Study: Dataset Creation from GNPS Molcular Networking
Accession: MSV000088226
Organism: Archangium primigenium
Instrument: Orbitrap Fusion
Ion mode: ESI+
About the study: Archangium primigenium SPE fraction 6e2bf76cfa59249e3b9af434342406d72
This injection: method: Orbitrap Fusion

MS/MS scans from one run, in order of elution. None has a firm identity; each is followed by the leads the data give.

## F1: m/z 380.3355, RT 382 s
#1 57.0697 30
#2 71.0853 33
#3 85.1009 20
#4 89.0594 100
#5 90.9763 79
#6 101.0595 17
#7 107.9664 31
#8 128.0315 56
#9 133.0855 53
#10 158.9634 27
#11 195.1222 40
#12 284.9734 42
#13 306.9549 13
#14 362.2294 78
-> Likely 3,6,9,12-Tetraoxatetracosan-1-ol, CCCCCCCCCCCCOCCOCCOCCOCCO or a close isomer (C20H42O5, [M+NH4]+).

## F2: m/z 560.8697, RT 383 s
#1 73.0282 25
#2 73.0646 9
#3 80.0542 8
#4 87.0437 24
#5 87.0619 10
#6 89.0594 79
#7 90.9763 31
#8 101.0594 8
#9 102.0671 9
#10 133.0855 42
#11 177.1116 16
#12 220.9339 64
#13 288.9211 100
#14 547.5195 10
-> By mass alone: 101.0594 C5H9O2+, 89.0594 C4H9O2+, 87.0437 C4H7O2+, 73.0646 C4H9O+, 73.0282 C3H5O2+.

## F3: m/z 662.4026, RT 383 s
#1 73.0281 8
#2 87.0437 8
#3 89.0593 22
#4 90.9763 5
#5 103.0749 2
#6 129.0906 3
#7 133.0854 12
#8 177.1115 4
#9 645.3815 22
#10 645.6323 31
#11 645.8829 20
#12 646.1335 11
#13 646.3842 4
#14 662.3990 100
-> By mass alone: 129.0906 C7H13O2+, 103.0749 C5H11O2+, 89.0593 C4H9O2+, 87.0437 C4H7O2+, 73.0281 C3H5O2+.

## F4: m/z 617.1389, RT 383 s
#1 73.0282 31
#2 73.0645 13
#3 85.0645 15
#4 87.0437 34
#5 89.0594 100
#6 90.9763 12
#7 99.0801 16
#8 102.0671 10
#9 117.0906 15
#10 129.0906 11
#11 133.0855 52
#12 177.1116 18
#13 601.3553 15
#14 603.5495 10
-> Formula candidates: C18H33O23+, score 0.75; C34H26NaO10+, score 0.13. The first would be C18H32O23 as [M+H]+. If C18H33O23+: assigned ions: 177.1116 C8H17O4+, 129.0906 C7H13O2+, 117.0906 C6H13O2+, 99.0801 C6H11O+, 89.0594 C4H9O2+, 87.0437 C4H7O2+, 85.0645 C5H9O+, 73.0645 C4H9O+, 73.0282 C3H5O2+.

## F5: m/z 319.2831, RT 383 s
#1 57.0697 42 = C4H9+
#2 59.0489 6 = C3H7O+
#3 71.0853 29 = C5H11+
#4 73.0283 4
#5 73.0646 4
#6 85.1009 24 = C6H13+
#7 89.0594 100
#8 90.9763 78
#9 107.0700 5 = C4H11O3+
#10 133.0856 14
#11 151.0960 20 = C6H15O4+
#12 204.9564 11
#13 252.1478 4
#14 290.1745 4
-> Likely Triethylene Glycol Monododecyl Ether, CCCCCCCCCCCCOCCOCCOCCO or a close isomer (C18H38O4, [M+H]+). Likely class: Organooxygen compounds.
Structure candidates for C18H38O4 [M+H]+, most likely first: 0.73 Triethylene Glycol Monododecyl Ether, CCCCCCCCCCCCOCCOCCOCCO; 0.27 something else

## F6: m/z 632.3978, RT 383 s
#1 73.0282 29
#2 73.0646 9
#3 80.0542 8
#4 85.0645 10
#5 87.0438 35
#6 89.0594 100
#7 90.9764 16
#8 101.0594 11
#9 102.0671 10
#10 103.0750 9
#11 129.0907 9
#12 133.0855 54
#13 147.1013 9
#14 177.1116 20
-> Formula candidates: C32H58NO11+, score 0.57. The first would be C32H54O11 as [M+NH4]+. If C32H58NO11+: fragment formulas: 177.1116 C8H17O4+, 147.1013 C7H15O3+, 129.0907 C7H13O2+, 103.0750 C5H11O2+, 101.0594 C5H9O2+, 89.0594 C4H9O2+, 87.0438 C4H7O2+, 85.0645 C5H9O+, 73.0646 C4H9O+, 73.0282 C3H5O2+.

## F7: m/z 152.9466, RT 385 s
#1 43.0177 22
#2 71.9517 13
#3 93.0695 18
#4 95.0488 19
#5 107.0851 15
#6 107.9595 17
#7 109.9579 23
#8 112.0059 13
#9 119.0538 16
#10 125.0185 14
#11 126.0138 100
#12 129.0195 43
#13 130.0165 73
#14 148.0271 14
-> Unknown.

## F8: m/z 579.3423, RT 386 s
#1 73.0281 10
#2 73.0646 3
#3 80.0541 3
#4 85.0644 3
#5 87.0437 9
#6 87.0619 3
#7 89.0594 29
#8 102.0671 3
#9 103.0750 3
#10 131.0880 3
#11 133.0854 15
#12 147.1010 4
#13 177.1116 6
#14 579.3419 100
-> By mass alone: 147.1010 C7H15O3+, 103.0750 C5H11O2+, 89.0594 C4H9O2+, 87.0437 C4H7O2+, 85.0644 C5H9O+, 73.0646 C4H9O+, 73.0281 C3H5O2+.

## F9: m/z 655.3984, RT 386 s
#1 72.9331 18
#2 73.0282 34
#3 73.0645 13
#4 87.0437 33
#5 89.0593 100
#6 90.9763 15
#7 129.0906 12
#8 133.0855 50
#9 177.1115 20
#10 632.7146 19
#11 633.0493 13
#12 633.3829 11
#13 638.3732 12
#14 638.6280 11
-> Precursor loses NH3 to 638.3732. By mass alone: 129.0906 C7H13O2+, 89.0593 C4H9O2+, 87.0437 C4H7O2+, 73.0645 C4H9O+, 73.0282 C3H5O2+. Formula candidates: C30H59N2O13+, score 0.34.

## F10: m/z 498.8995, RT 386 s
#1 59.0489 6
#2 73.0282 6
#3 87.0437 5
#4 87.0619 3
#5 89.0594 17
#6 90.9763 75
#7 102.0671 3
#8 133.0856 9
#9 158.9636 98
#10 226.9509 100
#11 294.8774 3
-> Probably not a sample metabolite as such: salt cluster ion, C7H3O10F6Na6+.

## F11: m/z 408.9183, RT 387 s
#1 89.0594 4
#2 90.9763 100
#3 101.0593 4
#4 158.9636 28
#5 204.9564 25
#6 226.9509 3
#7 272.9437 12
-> Reads as inorganic or metal-containing ion.

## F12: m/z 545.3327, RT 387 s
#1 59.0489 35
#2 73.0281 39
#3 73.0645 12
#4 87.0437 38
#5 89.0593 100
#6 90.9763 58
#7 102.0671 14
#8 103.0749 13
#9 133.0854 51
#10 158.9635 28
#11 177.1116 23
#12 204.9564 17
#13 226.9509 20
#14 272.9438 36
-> By mass alone: 103.0749 C5H11O2+, 89.0593 C4H9O2+, 87.0437 C4H7O2+, 73.0645 C4H9O+, 73.0281 C3H5O2+, 59.0489 C3H7O+.

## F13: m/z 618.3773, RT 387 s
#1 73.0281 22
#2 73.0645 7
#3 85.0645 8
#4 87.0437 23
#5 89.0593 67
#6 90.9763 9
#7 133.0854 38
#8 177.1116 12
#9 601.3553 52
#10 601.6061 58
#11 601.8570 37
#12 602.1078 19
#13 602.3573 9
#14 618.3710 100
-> By mass alone: 89.0593 C4H9O2+, 87.0437 C4H7O2+, 85.0645 C5H9O+, 73.0645 C4H9O+, 73.0281 C3H5O2+.

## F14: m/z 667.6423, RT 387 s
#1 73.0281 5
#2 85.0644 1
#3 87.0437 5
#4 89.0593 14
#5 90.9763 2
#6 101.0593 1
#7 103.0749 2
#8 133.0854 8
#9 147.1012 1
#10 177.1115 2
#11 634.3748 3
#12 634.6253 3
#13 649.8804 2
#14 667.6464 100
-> By mass alone: 147.1012 C7H15O3+, 103.0749 C5H11O2+, 101.0593 C5H9O2+, 89.0593 C4H9O2+, 87.0437 C4H7O2+, 85.0644 C5H9O+, 73.0281 C3H5O2+.

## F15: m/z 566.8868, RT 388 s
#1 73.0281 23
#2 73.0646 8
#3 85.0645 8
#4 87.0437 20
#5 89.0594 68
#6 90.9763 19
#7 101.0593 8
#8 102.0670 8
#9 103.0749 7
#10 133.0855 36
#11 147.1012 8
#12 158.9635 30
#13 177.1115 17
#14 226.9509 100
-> By mass alone: 147.1012 C7H15O3+, 103.0749 C5H11O2+, 101.0593 C5H9O2+, 89.0594 C4H9O2+, 87.0437 C4H7O2+, 85.0645 C5H9O+, 73.0646 C4H9O+, 73.0281 C3H5O2+.
